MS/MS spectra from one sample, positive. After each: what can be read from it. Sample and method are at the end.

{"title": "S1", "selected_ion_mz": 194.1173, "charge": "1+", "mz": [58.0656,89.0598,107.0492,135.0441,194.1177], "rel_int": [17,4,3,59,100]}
[M]+ of C11H16NO2; best candidate, uncertain: (4-carboxyphenyl)methyl-trimethylazanium, C[N+](C)(C)Cc1ccc(C(=O)O)cc1. Retention 3.7 min.
Fragment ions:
- m/z 58.0656 C3H8N+
- m/z 107.0492 C7H7O+ loss of C4H9NO
- m/z 135.0441 C8H7O2+ loss of C3H9N
- m/z 194.1177 precursor
Possible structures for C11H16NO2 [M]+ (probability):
- (4-carboxyphenyl)methyl-trimethylazanium, C[N+](C)(C)Cc1ccc(C(=O)O)cc1 58%
- (3-carboxyphenyl)methyl-trimethylazanium, C[N+](C)(C)Cc1cccc(C(=O)O)c1 6%
- none of these 36%

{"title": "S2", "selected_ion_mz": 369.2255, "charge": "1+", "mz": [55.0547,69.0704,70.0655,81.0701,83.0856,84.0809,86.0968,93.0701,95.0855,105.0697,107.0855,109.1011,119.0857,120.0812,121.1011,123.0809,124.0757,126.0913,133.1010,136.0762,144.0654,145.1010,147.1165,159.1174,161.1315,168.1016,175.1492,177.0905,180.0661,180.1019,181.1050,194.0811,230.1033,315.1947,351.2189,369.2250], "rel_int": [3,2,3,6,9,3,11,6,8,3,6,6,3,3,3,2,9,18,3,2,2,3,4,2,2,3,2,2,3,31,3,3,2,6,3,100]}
Mass differences fit 3 H2O to 315.1947. Small ions: 159.1174 C12H15+, 147.1165 C11H15+, 145.1010 C11H13+, 144.0654 C6H10NO3+, 136.0762 C8H10NO+, 133.1010 C10H13+, 126.0913 C7H12NO+, 124.0757 C7H10NO+, 123.0809 C8H11O+, 121.1011 C9H13+, 120.0812 C8H10N+, 119.0857 C9H11+, 109.1011 C8H13+, 107.0855 C8H11+, 105.0697 C8H9+, 95.0855 C7H11+, 93.0701 C7H9+, 86.0968 C5H12N+, 84.0809 C5H10N+, 83.0856 C6H11+, 81.0701 C6H9+, 70.0655 C4H8N+, 69.0704 C5H9+, 55.0547 C4H7+. No confident formula. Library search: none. Retention 3.7 min.

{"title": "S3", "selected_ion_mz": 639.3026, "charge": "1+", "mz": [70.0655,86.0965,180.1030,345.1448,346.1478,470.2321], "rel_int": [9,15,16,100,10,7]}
Tentative composition C33H43N4O9+. Another ion of the same compound would help confirm this. Retention 3.7 min.
Fragment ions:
- m/z 70.0655 C4H8N+
- m/z 86.0965 C5H12N+
- m/z 180.1030 C10H14NO2+
- m/z 345.1448 C18H21N2O5+
- m/z 470.2321 C30H32NO4+

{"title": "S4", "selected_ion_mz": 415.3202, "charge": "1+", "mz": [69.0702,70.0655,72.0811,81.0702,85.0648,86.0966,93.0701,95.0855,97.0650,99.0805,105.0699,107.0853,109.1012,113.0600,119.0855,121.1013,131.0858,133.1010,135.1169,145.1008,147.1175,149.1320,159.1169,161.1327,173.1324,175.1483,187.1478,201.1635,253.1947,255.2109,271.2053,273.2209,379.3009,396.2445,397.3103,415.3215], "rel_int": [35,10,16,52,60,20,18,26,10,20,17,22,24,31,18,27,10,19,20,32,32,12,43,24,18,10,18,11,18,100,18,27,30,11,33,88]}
Mass differences fit H2O to 397.3103. Small ions: 173.1324 C13H17+, 161.1327 C12H17+, 159.1169 C12H15+, 149.1320 C11H17+, 147.1175 C11H15+, 145.1008 C11H13+, 135.1169 C10H15+, 133.1010 C10H13+, 131.0858 C10H11+, 121.1013 C9H13+, 119.0855 C9H11+, 113.0600 C6H9O2+, 109.1012 C8H13+, 107.0853 C8H11+, 105.0699 C8H9+, 99.0805 C6H11O+, 97.0650 C6H9O+, 95.0855 C7H11+, 93.0701 C7H9+, 86.0966 C5H12N+, 85.0648 C5H9O+, 81.0702 C6H9+, 72.0811 C4H10N+, 70.0655 C4H8N+, 69.0702 C5H9+. No confident formula. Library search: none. Retention 3.7 min.

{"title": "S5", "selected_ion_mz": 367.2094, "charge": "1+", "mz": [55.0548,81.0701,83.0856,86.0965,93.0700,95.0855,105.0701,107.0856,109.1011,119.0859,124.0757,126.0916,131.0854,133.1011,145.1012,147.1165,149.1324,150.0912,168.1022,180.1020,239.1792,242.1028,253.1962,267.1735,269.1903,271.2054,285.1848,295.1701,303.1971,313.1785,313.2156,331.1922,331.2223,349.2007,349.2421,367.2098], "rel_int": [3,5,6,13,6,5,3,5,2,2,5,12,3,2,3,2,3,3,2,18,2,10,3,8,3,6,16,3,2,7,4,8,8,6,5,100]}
Mass differences fit 3 H2O to 313.1785. Small ions: 149.1324 C11H17+, 147.1165 C11H15+, 145.1012 C11H13+, 133.1011 C10H13+, 131.0854 C10H11+, 126.0916 C7H12NO+, 124.0757 C7H10NO+, 119.0859 C9H11+, 109.1011 C8H13+, 107.0856 C8H11+, 105.0701 C8H9+, 95.0855 C7H11+, 93.0700 C7H9+, 86.0965 C5H12N+, 83.0856 C6H11+, 81.0701 C6H9+, 55.0548 C4H7+. No confident formula. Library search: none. Retention 3.7 min.

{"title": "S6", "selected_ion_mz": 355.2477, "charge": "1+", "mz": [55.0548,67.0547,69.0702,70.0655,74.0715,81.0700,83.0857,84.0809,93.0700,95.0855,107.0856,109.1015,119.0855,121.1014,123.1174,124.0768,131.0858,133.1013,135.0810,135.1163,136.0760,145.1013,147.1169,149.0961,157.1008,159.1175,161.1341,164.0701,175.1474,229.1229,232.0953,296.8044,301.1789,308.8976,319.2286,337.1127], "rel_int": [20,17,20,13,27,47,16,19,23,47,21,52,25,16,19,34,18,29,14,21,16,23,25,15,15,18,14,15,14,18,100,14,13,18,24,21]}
Small ions: 159.1175 C12H15+, 149.0961 C10H13O+, 147.1169 C11H15+, 145.1013 C11H13+, 136.0760 C8H10NO+, 135.1163 C10H15+, 135.0810 C9H11O+, 133.1013 C10H13+, 131.0858 C10H11+, 123.1174 C9H15+, 121.1014 C9H13+, 119.0855 C9H11+, 109.1015 C8H13+, 107.0856 C8H11+, 95.0855 C7H11+, 93.0700 C7H9+, 84.0809 C5H10N+, 83.0857 C6H11+, 81.0700 C6H9+, 74.0715 C2H8N3+, 70.0655 C4H8N+, 69.0702 C5H9+, 67.0547 C5H7+, 55.0548 C4H7+. No confident formula. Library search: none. Retention 3.7 min.

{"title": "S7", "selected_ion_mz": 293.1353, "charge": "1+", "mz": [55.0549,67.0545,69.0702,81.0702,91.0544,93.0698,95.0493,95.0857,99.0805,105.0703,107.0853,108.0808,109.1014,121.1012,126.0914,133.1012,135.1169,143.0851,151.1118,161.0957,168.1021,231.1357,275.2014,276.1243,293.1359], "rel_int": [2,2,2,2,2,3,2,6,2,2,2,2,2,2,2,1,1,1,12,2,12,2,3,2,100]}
Tentative composition C14H22NaO5+. A better scan would help confirm this. Retention 3.7 min.
Fragment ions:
- m/z 55.0549 C4H7+
- m/z 67.0545 C5H7+
- m/z 69.0702 C5H9+
- m/z 81.0702 C6H9+
- m/z 91.0544 C7H7+
- m/z 93.0698 C7H9+
- m/z 95.0493 C6H7O+
- m/z 95.0857 C7H11+
- m/z 99.0805 C6H11O+
- m/z 105.0703 C8H9+
- m/z 107.0853 C8H11+
- m/z 109.1014 C8H13+
- m/z 121.1012 C9H13+
- m/z 133.1012 C10H13+
- m/z 135.1169 C10H15+
- m/z 143.0851 C11H11+
- m/z 151.1118 C10H15O+
- m/z 161.0957 C11H13O+
- m/z 231.1357 C13H20NaO2+ loss of CH2O3
- m/z 293.1359 precursor

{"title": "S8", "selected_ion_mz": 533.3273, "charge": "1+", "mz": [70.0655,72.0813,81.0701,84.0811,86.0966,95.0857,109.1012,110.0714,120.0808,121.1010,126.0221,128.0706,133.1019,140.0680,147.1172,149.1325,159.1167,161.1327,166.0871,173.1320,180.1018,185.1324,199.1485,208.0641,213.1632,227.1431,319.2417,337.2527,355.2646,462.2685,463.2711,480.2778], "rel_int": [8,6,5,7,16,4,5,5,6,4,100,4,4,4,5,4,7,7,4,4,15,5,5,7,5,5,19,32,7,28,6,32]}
[M+NH4]+ of C26H45NO7S; a weak lead is taurohyocholic acid, CC(CCC(=O)NCCS(=O)(=O)O)C1CCC2C3C(O)C(O)C4CC(O)CCC4(C)C3CCC12C or something close to it. Class: Steroids and steroid derivatives. Retention 3.7 min.
Fragment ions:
- m/z 70.0655 C4H8N+
- m/z 72.0813 C4H10N+
- m/z 81.0701 C6H9+
- m/z 84.0811 C5H10N+
- m/z 86.0966 C5H12N+
- m/z 95.0857 C7H11+
- m/z 109.1012 C8H13+
- m/z 120.0808 C8H10N+
- m/z 121.1010 C9H13+
- m/z 126.0221 C2H8NO3S+
- m/z 128.0706 C6H10NO2+
- m/z 133.1019 C10H13+
- m/z 147.1172 C11H15+
- m/z 149.1325 C11H17+
- m/z 159.1167 C12H15+
- m/z 161.1327 C12H17+
- m/z 166.0871 C9H12NO2+
- m/z 173.1320 C13H17+
- m/z 180.1018 C10H14NO2+
- m/z 185.1324 C14H17+
- m/z 199.1485 C15H19+
- m/z 208.0641 C7H14NO4S+
- m/z 213.1632 C16H21+
- m/z 227.1431 C16H19O+
- m/z 355.2646 C24H35O2+
- m/z 462.2685 C26H40NO4S+ loss of H9NO3
- m/z 480.2778 C26H42NO5S+ loss of 2 H2O + NH3
Possible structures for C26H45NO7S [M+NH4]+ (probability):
- taurohyocholic acid, CC(CCC(=O)NCCS(=O)(=O)O)C1CCC2C3C(O)C(O)C4CC(O)CCC4(C)C3CCC12C 19%
- CC(CCC(=O)NCCS(=O)(=O)O)C1CCC2C3(O)CCC4CC(O)CCC4(C)C3CC(O)C12C 9%
- none of these 72%
